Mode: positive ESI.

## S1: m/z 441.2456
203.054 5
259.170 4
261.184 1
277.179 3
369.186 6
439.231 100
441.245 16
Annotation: Ion C21H38NaO8+, likely [M+Na]+ of C21H38O8; structure open. Eluted at 266 s.

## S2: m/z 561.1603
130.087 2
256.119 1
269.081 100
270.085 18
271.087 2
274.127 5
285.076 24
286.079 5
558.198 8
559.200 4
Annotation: Ion C27H29O13+, likely [M+H]+ of C27H28O13; structure open. Likely class: Isoflavonoids. Estimated probability 0.83. Eluted at 274 s.
Assigned peaks: 269.081 = C16H13O4+ | 285.076 = C16H13O5+

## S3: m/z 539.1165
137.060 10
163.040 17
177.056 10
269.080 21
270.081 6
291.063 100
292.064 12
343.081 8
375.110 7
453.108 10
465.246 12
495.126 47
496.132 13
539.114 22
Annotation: [M+Na]+ of C25H24O12; a weak lead is 6'-Malonyl Ononin, COc1ccc(-c2coc3cc(OC4OC(COC(=O)CC(=O)O)C(O)C(O)C4O)ccc3c2=O)cc1 or something close to it. Likely class: Isoflavonoids. Estimated probability 0.57. Eluted at 279 s.
Candidates for C25H24O12 [M+Na]+, with the chance of each: 57% 6'-Malonyl Ononin, COc1ccc(-c2coc3cc(OC4OC(COC(=O)CC(=O)O)C(O)C(O)C4O)ccc3c2=O)cc1 | 5% Cc1ccc(-c2coc3cc(OC4OC(COC(=O)CC(=O)O)C(O)C(O)C4O)cc(O)c3c2=O)cc1 | 3% COc1ccc2c(=O)c(-c3ccc(OC4OC(COC(=O)CC(=O)O)C(O)C(O)C4O)cc3)coc2c1 (in silico) | 35% not listed
Assigned peaks: 137.060 = C8H9O2+ | 163.040 = C9H7O3+ | 269.080 = C14H14NaO4+ | 291.063 = C16H12NaO4+ | 343.081 = C18H15O7+ | 495.126 = C24H24NaO10+ loss of CO2 | 539.114 = precursor

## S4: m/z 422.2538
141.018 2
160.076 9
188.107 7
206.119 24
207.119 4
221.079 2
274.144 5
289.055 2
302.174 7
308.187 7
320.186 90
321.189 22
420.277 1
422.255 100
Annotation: Tentative composition C23H36NO6+. Estimated probability 0.60. Eluted at 283 s.
Assigned peaks: 160.076 = C10H10NO+ | 188.107 = C12H14NO+ | 274.144 = C16H20NO3+ | 308.187 = C17H26NO4+ | 320.186 = C18H26NO4+ | 422.255 = precursor

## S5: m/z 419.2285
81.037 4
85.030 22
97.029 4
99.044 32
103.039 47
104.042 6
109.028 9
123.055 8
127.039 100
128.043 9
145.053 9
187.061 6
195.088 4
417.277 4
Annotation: Low-mass fragments fit 127.039 C6H7O3+, 109.028 C6H5O2+, 103.039 C4H7O3+, 99.044 C5H7O2+. Eluted at 300 s.

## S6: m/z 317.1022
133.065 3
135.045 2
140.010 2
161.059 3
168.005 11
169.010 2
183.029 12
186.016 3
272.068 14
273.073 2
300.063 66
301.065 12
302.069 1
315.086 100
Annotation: Ion C17H17O6+, likely [M+H]+ of C17H16O6; structure open. Eluted at 333 s.

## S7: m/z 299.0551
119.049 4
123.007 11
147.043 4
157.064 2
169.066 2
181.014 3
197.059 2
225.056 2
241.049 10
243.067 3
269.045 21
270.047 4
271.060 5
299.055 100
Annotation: [M+H]+ of C16H10O6; best candidate, uncertain: Irilone, O=c1c(-c2ccc(O)cc2)coc2cc3c(c(O)c12)OCO3. Likely class: Isoflavonoids. Estimated probability 0.65. Eluted at 334 s.
Candidates for C16H10O6 [M+H]+, with the chance of each: 65% Irilone, O=c1c(-c2ccc(O)cc2)coc2cc3c(c(O)c12)OCO3 | 3% 8,9-dihydroxy-7-phenyl-[1,3]dioxolo[4,5-g]chromen-6-one, O=c1oc2cc3c(c(O)c2c(O)c1-c1ccccc1)OCO3 | 32% not listed
Assigned peaks: 119.049 = C8H7O+ | 181.014 = C8H5O5+ | 241.049 = C14H9O4+ loss of C2H2O2 | 269.045 = C15H9O5+ loss of CH2O | 271.060 = C15H11O5+ loss of CO | 299.055 = precursor

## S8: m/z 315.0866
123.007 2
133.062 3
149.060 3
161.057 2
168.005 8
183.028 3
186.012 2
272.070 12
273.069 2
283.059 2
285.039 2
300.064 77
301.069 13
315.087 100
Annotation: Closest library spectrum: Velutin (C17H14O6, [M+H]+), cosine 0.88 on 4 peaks; too weak to name it. Eluted at 336 s.

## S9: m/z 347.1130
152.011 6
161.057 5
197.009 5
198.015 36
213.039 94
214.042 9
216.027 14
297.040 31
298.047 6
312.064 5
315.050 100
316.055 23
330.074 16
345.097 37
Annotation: Ion C18H19O7+, likely [M+H]+ of C18H18O7; structure open. Eluted at 341 s.

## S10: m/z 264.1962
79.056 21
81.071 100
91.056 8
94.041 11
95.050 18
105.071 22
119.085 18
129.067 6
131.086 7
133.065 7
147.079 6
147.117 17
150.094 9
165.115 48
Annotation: The ion is C16H26NO2+. Eluted at 350 s.

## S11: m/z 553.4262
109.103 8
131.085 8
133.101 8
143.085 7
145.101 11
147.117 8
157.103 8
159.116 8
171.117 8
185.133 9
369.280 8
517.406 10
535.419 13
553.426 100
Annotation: Tentative composition C36H57O4+. Eluted at 404 s.

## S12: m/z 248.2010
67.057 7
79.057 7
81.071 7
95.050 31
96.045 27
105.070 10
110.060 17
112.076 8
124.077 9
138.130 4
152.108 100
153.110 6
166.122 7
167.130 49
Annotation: Likely the lipid FA 12:4 amide of isobutylamine (C16H25NO, [M+H]+). Estimated probability 0.87. Eluted at 408 s.
Assigned peaks: 81.071 = C6H9+ | 95.050 = C6H7O+ | 96.045 = C5H6NO+ | 105.070 = C8H9+ | 110.060 = C6H8NO+ | 112.076 = C6H10NO+ | 152.108 = C9H14NO+ loss of C7H12 | 166.122 = C10H16NO+ loss of C6H10

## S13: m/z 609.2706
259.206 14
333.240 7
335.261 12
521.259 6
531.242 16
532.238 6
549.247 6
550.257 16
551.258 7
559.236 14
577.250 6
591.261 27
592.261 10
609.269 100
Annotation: Tentative composition C35H37N4O6+. Eluted at 509 s.

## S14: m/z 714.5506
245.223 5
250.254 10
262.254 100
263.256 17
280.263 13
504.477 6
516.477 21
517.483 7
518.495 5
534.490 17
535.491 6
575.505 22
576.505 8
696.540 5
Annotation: A weak lead: HexCer 34:2;O3, C40H75NO9, [M+H]+. Estimated probability 0.54. Eluted at 598 s.
Assigned peaks: 250.254 = C17H32N+ | 262.254 = C18H32N+ | 504.477 = C33H62NO2+ | 516.477 = C34H62NO2+ | 518.495 = C34H64NO2+ | 534.490 = C34H64NO3+ | 575.505 = C37H67O4+ | 696.540 = C40H74NO8+ loss of H2O

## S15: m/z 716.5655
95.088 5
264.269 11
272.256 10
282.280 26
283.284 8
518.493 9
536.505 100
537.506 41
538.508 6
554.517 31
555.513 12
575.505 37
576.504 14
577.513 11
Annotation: Likely the lipid HexCer 34:1;O3 (C40H77NO9, [M+H]+). A better scan would help confirm this. Estimated probability 0.90. Eluted at 608 s.
Assigned peaks: 264.269 = C18H34N+ | 282.280 = C18H36NO+ | 518.493 = C34H64NO2+ | 536.505 = C34H66NO3+ | 555.513 = C38H67O2+ | 575.505 = C37H67O4+

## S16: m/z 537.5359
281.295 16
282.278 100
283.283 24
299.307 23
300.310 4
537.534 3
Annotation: The ion is C34H69N2O2+. Eluted at 718 s.

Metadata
Source given for the study: food fermentation metagenome
Instrument: maXis
Material: plant
Extract: ethanol
Food item: relief tonics
Method: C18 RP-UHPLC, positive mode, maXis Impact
Study: GFOP - Food - Plate6 chocolate tea egg
Repository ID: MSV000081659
